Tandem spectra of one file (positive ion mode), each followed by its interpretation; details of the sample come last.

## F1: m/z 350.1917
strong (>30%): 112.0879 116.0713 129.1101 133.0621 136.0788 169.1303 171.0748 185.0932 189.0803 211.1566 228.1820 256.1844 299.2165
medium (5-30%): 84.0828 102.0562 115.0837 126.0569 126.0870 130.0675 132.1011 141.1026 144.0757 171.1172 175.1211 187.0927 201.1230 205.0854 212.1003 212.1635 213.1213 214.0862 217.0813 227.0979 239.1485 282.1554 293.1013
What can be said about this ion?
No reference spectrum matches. No confident formula. By mass alone: 171.1172 C13H15+, 116.0713 C5H10NO2+. It comes off at 2.5 min.

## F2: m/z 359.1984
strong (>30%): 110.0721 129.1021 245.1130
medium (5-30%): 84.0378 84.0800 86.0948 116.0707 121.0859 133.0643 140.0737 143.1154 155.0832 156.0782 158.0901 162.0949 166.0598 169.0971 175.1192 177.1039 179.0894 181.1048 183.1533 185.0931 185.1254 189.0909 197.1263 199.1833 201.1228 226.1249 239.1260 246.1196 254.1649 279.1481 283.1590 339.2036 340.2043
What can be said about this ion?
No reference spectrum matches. No confident formula. By mass alone: 121.0859 C5H13O3+, 116.0707 C5H10NO2+, 86.0948 C5H12N+, 84.0800 C5H10N+. It comes off at 2.5 min.

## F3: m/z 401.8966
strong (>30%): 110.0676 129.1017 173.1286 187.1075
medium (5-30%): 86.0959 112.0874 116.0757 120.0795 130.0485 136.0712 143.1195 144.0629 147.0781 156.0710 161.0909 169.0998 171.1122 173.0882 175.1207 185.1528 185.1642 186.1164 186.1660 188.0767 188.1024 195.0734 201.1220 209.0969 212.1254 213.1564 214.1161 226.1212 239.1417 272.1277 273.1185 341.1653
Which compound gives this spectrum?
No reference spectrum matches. No confident formula. By mass alone: 161.0909 C6H13N2O3+, 86.0959 C5H12N+. It comes off at 2.7 min.

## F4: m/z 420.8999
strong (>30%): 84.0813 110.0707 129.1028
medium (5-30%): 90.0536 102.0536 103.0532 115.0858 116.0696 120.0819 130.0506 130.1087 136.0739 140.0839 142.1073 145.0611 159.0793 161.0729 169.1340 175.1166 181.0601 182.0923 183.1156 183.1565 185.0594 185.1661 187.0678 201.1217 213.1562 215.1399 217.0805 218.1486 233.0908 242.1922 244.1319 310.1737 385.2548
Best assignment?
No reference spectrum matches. No confident formula. By mass alone: 142.1073 C5H12N5+, 129.1028 C6H13N2O+, 116.0696 C5H10NO2+, 115.0858 C5H11N2O+, 102.0536 C4H8NO2+, 90.0536 C3H8NO2+, 84.0813 C5H10N+. It comes off at 2.8 min.

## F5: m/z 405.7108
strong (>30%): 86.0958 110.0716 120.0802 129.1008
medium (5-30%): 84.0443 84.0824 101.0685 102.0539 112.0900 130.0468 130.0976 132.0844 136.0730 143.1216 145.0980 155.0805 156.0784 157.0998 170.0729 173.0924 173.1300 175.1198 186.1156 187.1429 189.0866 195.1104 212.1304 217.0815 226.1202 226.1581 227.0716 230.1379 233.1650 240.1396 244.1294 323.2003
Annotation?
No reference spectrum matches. No confident formula. By mass alone: 102.0539 C4H8NO2+, 86.0958 C5H12N+, 84.0443 C4H6NO+. It comes off at 2.8 min.

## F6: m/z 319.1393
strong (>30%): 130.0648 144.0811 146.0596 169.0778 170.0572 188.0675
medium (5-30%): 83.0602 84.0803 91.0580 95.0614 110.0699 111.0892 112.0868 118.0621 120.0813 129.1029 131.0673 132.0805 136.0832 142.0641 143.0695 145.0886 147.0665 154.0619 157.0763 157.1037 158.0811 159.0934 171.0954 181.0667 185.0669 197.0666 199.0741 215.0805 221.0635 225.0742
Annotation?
Ion formula probably C15H19N4O4+. It comes off at 2.9 min.
Peak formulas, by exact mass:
83.0602 C4H7N2+
84.0803 C5H10N+
95.0614 C5H7N2+
110.0699 C5H8N3+
112.0868 C5H10N3+
120.0813 C8H10N+
129.1029 C6H13N2O+
130.0648 C9H8N+
132.0805 C9H10N+
142.0641 C10H8N+
143.0695 C7H11O3+
144.0811 C10H10N+
146.0596 C9H8NO+
147.0665 C7H7N4+
157.0763 C10H9N2+
158.0811 C7H12NO3+
185.0669 C6H9N4O3+
188.0675 C6H10N3O4+
197.0666 C7H9N4O3+
199.0741 C13H11O2+
215.0805 C12H11N2O2+
Possible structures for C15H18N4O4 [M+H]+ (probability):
NCC(=O)NCC(=O)NC(Cc1c[nH]c2ccccc12)C(=O)O (0.07)
Asn-Trp, NC(=O)CC(N)C(=O)NC(Cc1c[nH]c2ccccc12)C(=O)O (0.07)
CC(NC(N)=O)C(=O)NC(Cc1c[nH]c2ccccc12)C(=O)O (in silico) (0.05)
NCC(=O)NC(Cc1c[nH]c2ccccc12)C(=O)NCC(=O)O (0.05)
none of these (0.76)

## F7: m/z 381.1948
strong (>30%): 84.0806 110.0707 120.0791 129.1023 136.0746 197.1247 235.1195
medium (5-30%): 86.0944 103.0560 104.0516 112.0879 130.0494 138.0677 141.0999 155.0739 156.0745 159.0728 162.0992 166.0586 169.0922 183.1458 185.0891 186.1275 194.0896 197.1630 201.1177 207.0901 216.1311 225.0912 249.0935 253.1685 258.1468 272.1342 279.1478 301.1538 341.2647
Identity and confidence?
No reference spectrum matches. No confident formula. By mass alone: 130.0494 C5H8NO3+, 84.0806 C5H10N+. It comes off at 2.9 min.

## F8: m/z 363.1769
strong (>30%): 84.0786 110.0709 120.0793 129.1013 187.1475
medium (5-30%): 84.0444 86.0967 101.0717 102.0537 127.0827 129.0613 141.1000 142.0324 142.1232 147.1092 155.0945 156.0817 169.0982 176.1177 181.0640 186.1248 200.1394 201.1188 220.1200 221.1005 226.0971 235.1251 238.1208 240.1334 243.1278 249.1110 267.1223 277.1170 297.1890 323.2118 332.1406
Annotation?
Tentatively Thyrotropin releasing hormone, NC(=O)C1CCCN1C(=O)C(Cc1cnc[nH]1)NC(=O)C1CCC(=O)N1 or a related isomer (C16H22N6O4, [M+H]+). The call may need more than this one scan. It comes off at 2.9 min.
Peak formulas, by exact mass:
84.0444 C4H6NO+
86.0967 C5H12N+
101.0717 C4H9N2O+
102.0537 C4H8NO2+
110.0709 C5H8N3+
120.0793 C8H10N+
129.1013 C6H13N2O+
142.1232 C8H16NO+
156.0817 C11H10N+
169.0982 C8H13N2O2+
176.1177 C10H14N3+
200.1394 C9H18N3O2+
226.0971 C13H12N3O+
240.1334 C11H18N3O3+
267.1223 C15H15N4O+
Possible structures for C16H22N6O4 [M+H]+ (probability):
Thyrotropin releasing hormone, NC(=O)C1CCCN1C(=O)C(Cc1cnc[nH]1)NC(=O)C1CCC(=O)N1 (0.41)
none of these (0.59)

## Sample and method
Organism or sample type: Mus musculus
Mass spectrometer: maXis
Preparation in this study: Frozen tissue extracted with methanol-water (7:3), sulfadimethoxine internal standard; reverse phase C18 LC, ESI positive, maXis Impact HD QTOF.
Sample: treatment: gavage of Taurocholic acid; health: healthy; material: stomach; method: C18 reverse phase, ESI positive, maXis Impact HD; background: antibiotic treated (ampicillin, vancomycin, neomycin, metronidazole); extract: methanol-water (7:3)
Data set: Antibiotic Mice All Tissue
Keywords: Antibiotics, Bile Acids, Mice tissue
Accession: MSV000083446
